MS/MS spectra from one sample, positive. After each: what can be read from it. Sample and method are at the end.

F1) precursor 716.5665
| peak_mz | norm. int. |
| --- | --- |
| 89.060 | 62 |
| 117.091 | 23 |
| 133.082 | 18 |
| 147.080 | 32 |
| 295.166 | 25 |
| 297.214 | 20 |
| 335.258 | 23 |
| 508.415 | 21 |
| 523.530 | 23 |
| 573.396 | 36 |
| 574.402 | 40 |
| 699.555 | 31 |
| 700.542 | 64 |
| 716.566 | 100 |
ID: Ion formula probably C40H78NO9+. A better scan would help confirm this. Elutes at 9.3 min.

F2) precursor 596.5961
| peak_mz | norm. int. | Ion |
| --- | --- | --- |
| 57.068 | 6 |  |
| 67.053 | 8 | C5H7+ |
| 85.100 | 7 |  |
| 86.061 | 6 | C4H8NO+ |
| 88.075 | 7 | C4H10NO+ |
| 102.092 | 9 | C5H12NO+ |
| 221.108 | 5 |  |
| 283.263 | 92 | C18H35O2+ |
| 284.267 | 10 |  |
| 311.292 | 8 |  |
| 312.326 | 9 | C20H42NO+ |
| 340.357 | 100 | C22H46NO+ |
| 341.361 | 30 |  |
| 596.592 | 6 | C38H78NO3+ precursor |
ID: Ion formula probably C38H78NO3+. Elutes at 9.3 min.

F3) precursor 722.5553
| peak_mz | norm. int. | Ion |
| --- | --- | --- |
| 60.044 | 47 | C2H6NO+ |
| 67.054 | 29 | C5H7+ |
| 81.070 | 100 | C6H9+ |
| 95.085 | 40 | C7H11+ |
| 109.100 | 38 |  |
| 119.086 | 20 | C9H11+ |
| 135.116 | 24 | C10H15+ |
| 145.100 | 18 | C11H13+ |
| 173.133 | 15 | C13H17+ |
| 257.225 | 58 | C19H29+ |
| 260.236 | 19 | C18H30N+ |
| 274.252 | 34 | C19H32N+ |
| 286.273 | 24 | C17H36NO2+ |
| 292.263 | 19 | C19H34NO+ |
ID: Ion formula probably C42H76NO8+. Elutes at 9.5 min.

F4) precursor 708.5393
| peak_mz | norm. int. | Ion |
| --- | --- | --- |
| 55.054 | 16 | C4H7+ |
| 57.070 | 10 | C4H9+ |
| 67.055 | 33 | C5H7+ |
| 69.070 | 24 | C5H9+ |
| 79.054 | 24 | C6H7+ |
| 81.070 | 100 | C6H9+ |
| 93.069 | 22 | C7H9+ |
| 95.086 | 25 | C7H11+ |
| 96.080 | 15 | C6H10N+ |
| 131.085 | 19 | C10H11+ |
| 133.100 | 9 |  |
| 145.101 | 12 | C11H13+ |
| 145.111 | 9 |  |
| 173.131 | 12 |  |
ID: A weak lead: HexCer 35:4;O2, C41H73NO8, [M+H]+. A better scan would help confirm this. Elutes at 9.1 min.

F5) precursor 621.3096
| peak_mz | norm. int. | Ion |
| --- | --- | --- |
| 67.054 | 10 | C5H7+ |
| 223.049 | 8 | C4H17O6P2+ |
| 244.176 | 8 |  |
| 271.205 | 30 | C19H27O+ |
| 279.113 | 20 |  |
| 281.120 | 9 |  |
| 335.174 | 24 | C12H33O6P2+ |
| 433.145 | 8 |  |
| 453.120 | 8 | C21H27O7P2+ loss of C12H24 |
| 509.184 | 84 | C25H35O7P2+ loss of C8H16 |
| 510.188 | 20 |  |
| 565.247 | 45 | C29H43O7P2+ loss of C4H8 |
| 566.247 | 23 |  |
| 621.310 | 100 | C33H51O7P2+ precursor |
ID: Ion C33H51O7P2+, likely [M+H]+ of C33H50O7P2; structure open. A better scan would help confirm this. Elutes at 8.9 min.
Possible structures for C33H50O7P2 [M+H]+ (probability): CC(C)(C)c1ccc(OP2OCC3(CO2)COP(=O)(Oc2ccc(C(C)(C)C)cc2C(C)(C)C)OC3)c(C(C)(C)C)c1 10%; CC(C)(C)c1ccc(OP2(=O)CC3(CO2)COP(=O)(Oc2ccc(C(C)(C)C)cc2C(C)(C)C)OC3)c(C(C)(C)C)c1 (in silico) 3%; other 87%

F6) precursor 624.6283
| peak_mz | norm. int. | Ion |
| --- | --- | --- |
| 57.070 | 8 | C4H9+ |
| 71.086 | 9 | C5H11+ |
| 81.070 | 4 |  |
| 88.075 | 12 | C4H10NO+ |
| 102.091 | 4 | C5H12NO+ |
| 103.093 | 3 |  |
| 311.293 | 74 | C20H39O2+ |
| 312.297 | 21 |  |
| 313.298 | 3 |  |
| 340.356 | 100 | C22H46NO+ |
| 341.359 | 31 |  |
| 342.363 | 4 |  |
| 358.369 | 5 | C22H48NO2+ |
| 624.629 | 26 | C40H82NO3+ precursor |
ID: Likely 2-[2-hydroxyethyl(octadecyl)amino]ethyl octadecanoate, CCCCCCCCCCCCCCCCCCN(CCO)CCOC(=O)CCCCCCCCCCCCCCCCC or a close isomer (C40H81NO3, [M+H]+). Elutes at 10.4 min.
Possible structures for C40H81NO3 [M+H]+ (probability): 2-[2-hydroxyethyl(octadecyl)amino]ethyl octadecanoate, CCCCCCCCCCCCCCCCCCN(CCO)CCOC(=O)CCCCCCCCCCCCCCCCC 70%; other 30%

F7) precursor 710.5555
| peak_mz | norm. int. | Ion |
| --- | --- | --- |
| 60.045 | 10 | C2H6NO+ |
| 69.071 | 12 | C5H9+ |
| 70.027 | 12 |  |
| 94.066 | 15 | C6H8N+ |
| 100.121 | 13 |  |
| 109.103 | 9 |  |
| 135.116 | 10 | C10H15+ |
| 159.081 | 11 | C11H11O+ |
| 245.225 | 11 | C18H29+ |
| 250.251 | 11 |  |
| 262.252 | 100 | C18H32N+ |
| 263.257 | 22 |  |
| 276.266 | 27 |  |
| 532.507 | 13 | C35H66NO2+ loss of C6H10O6 |
ID: Likely the lipid HexCer 35:3;O2 (C41H75NO8, [M+H]+). Elutes at 9.6 min.

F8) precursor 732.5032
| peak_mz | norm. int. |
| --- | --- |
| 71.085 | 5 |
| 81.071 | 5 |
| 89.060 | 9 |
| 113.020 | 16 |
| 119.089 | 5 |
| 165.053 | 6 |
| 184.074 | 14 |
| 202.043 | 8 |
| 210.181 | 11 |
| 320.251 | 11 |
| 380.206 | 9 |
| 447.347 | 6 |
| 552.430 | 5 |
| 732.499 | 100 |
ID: Low-mass fragments fit 89.060 C4H9O2+, 81.071 C6H9+, 71.085 C5H11+. Often a marker: 89.060 (polyethylene glycol unit); isomers are possible. Elutes at 8.1 min.

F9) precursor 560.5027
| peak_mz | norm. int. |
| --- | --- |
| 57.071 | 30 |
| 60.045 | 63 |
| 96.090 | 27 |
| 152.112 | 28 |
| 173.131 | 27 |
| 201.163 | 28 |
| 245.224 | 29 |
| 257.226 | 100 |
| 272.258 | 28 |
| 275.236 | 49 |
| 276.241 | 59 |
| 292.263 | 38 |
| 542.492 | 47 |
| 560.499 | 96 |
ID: Mass differences fit H2O to 542.492. Low-mass fragments fit 60.045 C2H6NO+, 57.071 C4H9+. Elutes at 9.4 min.

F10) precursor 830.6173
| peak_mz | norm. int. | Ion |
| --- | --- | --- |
| 86.095 | 9 |  |
| 89.059 | 22 | C4H9O2+ |
| 117.092 | 12 | C6H13O2+ |
| 133.085 | 42 | C6H13O3+ |
| 147.081 | 11 | C10H11O+ |
| 184.071 | 23 |  |
| 188.113 | 8 |  |
| 219.166 | 14 |  |
| 247.063 | 16 |  |
| 291.153 | 9 |  |
| 311.295 | 100 | C20H39O2+ |
| 312.296 | 32 |  |
| 452.158 | 12 |  |
| 735.435 | 9 |  |
ID: Ion formula probably C42H88NO14+. The call may need more than this one scan. Elutes at 8.0 min.
Possible structures for C42H84O14 [M+NH4]+ (probability): CCCCCCCCCCCCCCCCCC(=O)OCCOCCOCCOCCOCCOCCOCCOCCOCCOCCOCCOCCO 27%; other 73%

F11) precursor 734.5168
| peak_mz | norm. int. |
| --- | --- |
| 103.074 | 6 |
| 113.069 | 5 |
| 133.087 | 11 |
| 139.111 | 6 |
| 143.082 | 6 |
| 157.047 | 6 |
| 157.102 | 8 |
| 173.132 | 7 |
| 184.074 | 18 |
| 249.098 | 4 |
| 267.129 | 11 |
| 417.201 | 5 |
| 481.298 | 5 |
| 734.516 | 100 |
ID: Low-mass fragments fit 173.132 C13H17+, 157.102 C12H13+, 133.087 C6H13O3+. Often a marker: 133.087 (polyethylene glycol unit); isomers are possible. Elutes at 8.6 min.

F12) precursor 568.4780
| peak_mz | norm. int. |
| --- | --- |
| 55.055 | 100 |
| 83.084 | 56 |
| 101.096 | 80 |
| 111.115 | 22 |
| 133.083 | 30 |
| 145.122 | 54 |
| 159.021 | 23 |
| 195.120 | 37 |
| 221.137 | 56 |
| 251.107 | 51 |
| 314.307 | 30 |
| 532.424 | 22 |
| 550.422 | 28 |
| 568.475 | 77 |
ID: Ion formula probably C30H66NO8+. Elutes at 7.8 min.

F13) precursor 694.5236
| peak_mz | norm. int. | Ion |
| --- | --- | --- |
| 69.070 | 24 | C5H9+ |
| 74.068 | 24 |  |
| 81.070 | 69 | C6H9+ |
| 93.068 | 19 |  |
| 95.086 | 30 | C7H11+ |
| 97.028 | 36 | C5H5O2+ |
| 127.040 | 42 | C6H7O3+ |
| 133.100 | 17 | C10H13+ |
| 145.102 | 22 | C11H13+ |
| 159.115 | 27 |  |
| 243.210 | 35 | C18H27+ |
| 260.237 | 100 | C18H30N+ |
| 261.239 | 26 |  |
| 278.246 | 22 |  |
ID: A weak lead: HexCer 34:3;O3, C40H73NO9, [M+H-H2O]+. A better scan would help confirm this. Elutes at 8.7 min.

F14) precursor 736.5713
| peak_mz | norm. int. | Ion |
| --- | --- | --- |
| 57.070 | 18 | C4H9+ |
| 60.044 | 21 | C2H6NO+ |
| 67.054 | 42 | C5H7+ |
| 69.070 | 20 | C5H9+ |
| 79.054 | 17 | C6H7+ |
| 81.070 | 100 | C6H9+ |
| 83.086 | 24 | C6H11+ |
| 95.085 | 45 | C7H11+ |
| 96.080 | 18 | C6H10N+ |
| 105.069 | 25 | C8H9+ |
| 119.085 | 18 | C9H11+ |
| 131.084 | 19 |  |
| 145.101 | 20 | C11H13+ |
| 257.225 | 20 | C19H29+ |
ID: Likely the lipid HexCer 37:3;O3 (C43H79NO9, [M+H-H2O]+). A better scan would help confirm this. Elutes at 9.9 min.

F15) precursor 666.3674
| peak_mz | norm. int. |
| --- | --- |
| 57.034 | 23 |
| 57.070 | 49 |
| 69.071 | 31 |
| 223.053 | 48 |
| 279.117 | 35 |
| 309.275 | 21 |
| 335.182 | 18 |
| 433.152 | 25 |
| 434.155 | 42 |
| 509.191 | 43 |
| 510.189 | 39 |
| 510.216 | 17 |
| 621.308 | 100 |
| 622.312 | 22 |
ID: Mass differences fit C2H7N to 621.308. Low-mass fragments fit 57.070 C4H9+, 57.034 C3H5O+. Elutes at 8.9 min.

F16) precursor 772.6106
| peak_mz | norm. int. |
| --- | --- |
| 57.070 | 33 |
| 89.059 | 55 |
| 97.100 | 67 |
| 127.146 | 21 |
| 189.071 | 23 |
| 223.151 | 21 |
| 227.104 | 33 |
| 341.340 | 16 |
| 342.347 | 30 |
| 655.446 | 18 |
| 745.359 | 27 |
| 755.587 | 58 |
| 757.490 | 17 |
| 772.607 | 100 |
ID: Mass differences fit NH3 to 755.587. Low-mass fragments fit 97.100 C7H13+, 89.059 C4H9O2+, 57.070 C4H9+. Often a marker: 89.059 (polyethylene glycol unit); isomers are possible. Elutes at 8.8 min.

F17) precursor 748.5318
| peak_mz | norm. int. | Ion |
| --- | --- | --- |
| 67.055 | 18 | C5H7+ |
| 69.070 | 20 | C5H9+ |
| 100.112 | 19 | C6H14N+ |
| 112.013 | 31 |  |
| 113.022 | 18 |  |
| 126.029 | 28 |  |
| 157.046 | 21 | C5H10NaO4+ |
| 185.041 | 86 | C6H10NaO5+ |
| 203.052 | 24 | C6H12NaO6+ |
| 320.255 | 80 | C18H35NNaO2+ |
| 321.257 | 23 |  |
| 334.273 | 24 |  |
| 494.307 | 29 | C25H45NNaO7+ |
| 748.535 | 100 | C41H75NNaO9+ precursor |
ID: Likely the lipid HexCer 35:3;O3 (C41H75NO9, [M+Na]+). Elutes at 9.1 min.

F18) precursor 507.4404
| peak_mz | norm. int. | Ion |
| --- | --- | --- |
| 55.054 | 56 | C4H7+ |
| 57.070 | 69 | C4H9+ |
| 67.054 | 63 | C5H7+ |
| 69.070 | 100 | C5H9+ |
| 81.069 | 82 | C6H9+ |
| 85.101 | 43 | C6H13+ |
| 95.086 | 59 | C7H11+ |
| 97.101 | 50 | C7H13+ |
| 121.063 | 28 |  |
| 123.117 | 32 | C9H15+ |
| 135.116 | 30 | C10H15+ |
| 365.339 | 33 | C24H45O2+ loss of C8H14O2 |
| 443.423 | 56 | C31H55O+ loss of CH2O2 + H2O |
| 461.432 | 28 |  |
ID: The ion is C32H59O4+. A better scan would help confirm this. Elutes at 10.5 min.

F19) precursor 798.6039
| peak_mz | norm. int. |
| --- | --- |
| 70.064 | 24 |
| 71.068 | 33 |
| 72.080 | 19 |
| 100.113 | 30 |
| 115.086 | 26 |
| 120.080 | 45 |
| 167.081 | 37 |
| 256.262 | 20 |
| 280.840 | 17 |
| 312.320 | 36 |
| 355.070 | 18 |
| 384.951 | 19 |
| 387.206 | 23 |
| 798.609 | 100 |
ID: Low-mass fragments fit 120.080 C8H10N+, 115.086 C5H11N2O+, 100.113 C6H14N+, 72.080 C4H10N+, 70.064 C4H8N+. Often a marker: 120.080 (phenylalanine immonium), 70.064 (proline immonium); isomers are possible. Elutes at 10.6 min.

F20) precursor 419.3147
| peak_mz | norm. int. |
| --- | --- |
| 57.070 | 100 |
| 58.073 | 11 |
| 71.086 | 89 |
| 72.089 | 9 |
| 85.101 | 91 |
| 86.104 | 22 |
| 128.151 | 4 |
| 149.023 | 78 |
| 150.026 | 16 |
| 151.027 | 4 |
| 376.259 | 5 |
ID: Tentative formulas, best first: C26H43O4+ (62% of fragment height). Top candidate: [M+H]+ of C26H42O4. Under C26H43O4+: peaks explained: 149.023 C8H5O3+, 85.101 C6H13+, 71.086 C5H11+, 57.070 C4H9+. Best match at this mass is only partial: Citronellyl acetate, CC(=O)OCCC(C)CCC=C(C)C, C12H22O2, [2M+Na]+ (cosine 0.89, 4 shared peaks). Elutes at 9.4 min.

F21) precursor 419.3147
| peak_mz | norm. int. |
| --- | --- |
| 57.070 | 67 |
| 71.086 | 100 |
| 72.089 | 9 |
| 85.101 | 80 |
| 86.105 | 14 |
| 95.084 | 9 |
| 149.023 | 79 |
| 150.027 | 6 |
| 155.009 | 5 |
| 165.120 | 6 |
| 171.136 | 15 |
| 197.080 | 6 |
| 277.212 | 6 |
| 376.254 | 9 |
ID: Tentative formulas, best first: C26H43O4+ (54% of fragment height). Top candidate: [M+H]+ of C26H42O4. Under C26H43O4+: assigned ions: 197.080 C10H13O4+, 149.023 C8H5O3+, 85.101 C6H13+, 71.086 C5H11+, 57.070 C4H9+. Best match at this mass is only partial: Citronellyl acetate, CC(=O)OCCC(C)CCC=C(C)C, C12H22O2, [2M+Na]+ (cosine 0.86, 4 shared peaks). Elutes at 10.1 min.

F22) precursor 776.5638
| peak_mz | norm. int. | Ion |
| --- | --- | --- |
| 72.080 | 1 |  |
| 83.011 | 1 |  |
| 115.038 | 1 | C5H7O3+ |
| 133.087 | 1 |  |
| 139.037 | 1 | C5H8NaO3+ |
| 207.208 | 1 |  |
| 307.200 | 1 |  |
| 349.291 | 1 | C26H37+ |
| 369.143 | 1 |  |
| 479.336 | 1 |  |
| 483.350 | 1 |  |
| 634.481 | 1 | C41H64NO4+ loss of C2H15NaO5 |
| 643.120 | 1 |  |
| 776.564 | 100 | C43H79NNaO9+ precursor |
ID: Ion formula probably C43H79NNaO9+. A better scan would help confirm this. Elutes at 9.9 min.

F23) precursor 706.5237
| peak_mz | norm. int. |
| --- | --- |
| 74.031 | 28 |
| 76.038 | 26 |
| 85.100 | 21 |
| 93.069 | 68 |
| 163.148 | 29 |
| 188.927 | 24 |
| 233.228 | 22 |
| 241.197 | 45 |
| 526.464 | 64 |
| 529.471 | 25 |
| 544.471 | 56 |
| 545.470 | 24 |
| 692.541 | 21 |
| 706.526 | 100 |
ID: Ion formula probably C41H72NO8+. Elutes at 8.5 min.

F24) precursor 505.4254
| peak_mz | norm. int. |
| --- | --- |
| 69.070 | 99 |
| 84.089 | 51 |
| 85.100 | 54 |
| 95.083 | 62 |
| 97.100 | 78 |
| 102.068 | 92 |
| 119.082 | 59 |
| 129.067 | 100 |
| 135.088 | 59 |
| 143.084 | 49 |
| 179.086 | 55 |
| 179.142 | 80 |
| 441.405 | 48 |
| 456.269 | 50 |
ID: Ion formula probably C32H57O4+. Elutes at 9.8 min.

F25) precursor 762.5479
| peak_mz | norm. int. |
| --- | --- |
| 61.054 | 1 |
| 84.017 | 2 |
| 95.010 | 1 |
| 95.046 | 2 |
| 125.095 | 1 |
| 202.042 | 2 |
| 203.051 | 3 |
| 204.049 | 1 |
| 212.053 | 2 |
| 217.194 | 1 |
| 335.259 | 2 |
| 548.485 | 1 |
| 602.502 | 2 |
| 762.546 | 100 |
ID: Ion formula probably C44H77NO7P+. A better scan would help confirm this. Elutes at 9.4 min.

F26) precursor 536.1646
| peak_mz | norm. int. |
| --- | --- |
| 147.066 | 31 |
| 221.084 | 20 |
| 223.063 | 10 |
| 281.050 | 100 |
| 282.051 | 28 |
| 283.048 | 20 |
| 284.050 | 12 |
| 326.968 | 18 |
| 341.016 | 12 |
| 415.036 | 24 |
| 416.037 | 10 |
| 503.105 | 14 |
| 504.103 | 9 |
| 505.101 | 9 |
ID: Likely siloxane background ion. Elutes at 10.7 min.

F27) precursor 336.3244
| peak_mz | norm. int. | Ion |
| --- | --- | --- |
| 67.055 | 69 | C5H7+ |
| 69.070 | 86 | C5H9+ |
| 83.086 | 100 | C6H11+ |
| 125.097 | 13 | C8H13O+ |
| 126.098 | 50 |  |
| 142.123 | 16 | C8H16NO+ loss of C14H26 |
| 151.145 | 75 |  |
| 226.113 | 20 |  |
| 300.157 | 17 |  |
ID: Ion formula probably C22H42NO+. A better scan would help confirm this. Elutes at 7.9 min.

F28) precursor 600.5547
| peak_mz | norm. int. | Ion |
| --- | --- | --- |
| 60.044 | 36 | C2H6NO+ |
| 112.040 | 10 | C5H6NO2+ |
| 221.138 | 19 |  |
| 254.247 | 24 | C16H32NO+ |
| 282.278 | 37 | C18H36NO+ |
| 314.306 | 11 | C19H40NO2+ |
| 318.299 | 12 | C18H40NO3+ |
| 325.105 | 10 |  |
| 564.529 | 22 |  |
| 565.532 | 14 |  |
| 582.542 | 100 | C36H72NO4+ loss of H2O |
| 583.551 | 53 |  |
| 584.549 | 18 |  |
| 600.552 | 42 | C36H74NO5+ precursor |
ID: Ion C36H74NO5+, likely [M+H]+ of C36H73NO5; structure open. Elutes at 10.1 min.

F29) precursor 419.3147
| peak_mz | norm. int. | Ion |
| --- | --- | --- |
| 57.069 | 49 | C4H9+ |
| 71.086 | 82 | C5H11+ |
| 85.100 | 23 | C6H13+ |
| 86.102 | 10 |  |
| 88.109 | 25 |  |
| 127.146 | 7 |  |
| 149.023 | 100 | C8H5O3+ |
| 150.026 | 44 |  |
| 171.135 | 13 |  |
| 265.256 | 14 |  |
| 281.126 | 16 |  |
| 342.274 | 9 |  |
| 377.252 | 8 |  |
| 390.263 | 12 |  |
ID: The ion is C26H43O4+. A better scan would help confirm this. Elutes at 10.8 min.
Possible structures for C26H42O4 [M+H]+ (probability): Diisononyl phthalate, CC(C)CCCCCCOC(=O)c1ccccc1C(=O)OCCCCCCC(C)C 23%; CC(C)CCCCCCCCOC(=O)c1ccccc1C(=O)OCCCCC(C)C 5%; Octyl decyl phthalate, CCCCCCCCCCOC(=O)c1ccccc1C(=O)OCCCCCCCC 5%; bis(4,5,5-trimethylhexyl) benzene-1,2-dicarboxylate, CC(CCCOC(=O)c1ccccc1C(=O)OCCCC(C)C(C)(C)C)C(C)(C)C 4%; Dinonyl phthalate, CCCCCCCCCOC(=O)c1ccccc1C(=O)OCCCCCCCCC 4%; other 59%

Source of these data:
Species: Tunicata
MS platform: 6545 Q-TOF LC/MS
Preparation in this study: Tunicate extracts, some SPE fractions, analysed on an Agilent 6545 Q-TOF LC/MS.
Method: Agilent 6545 Q-TOF LC/MS
Material: tunicate
Project: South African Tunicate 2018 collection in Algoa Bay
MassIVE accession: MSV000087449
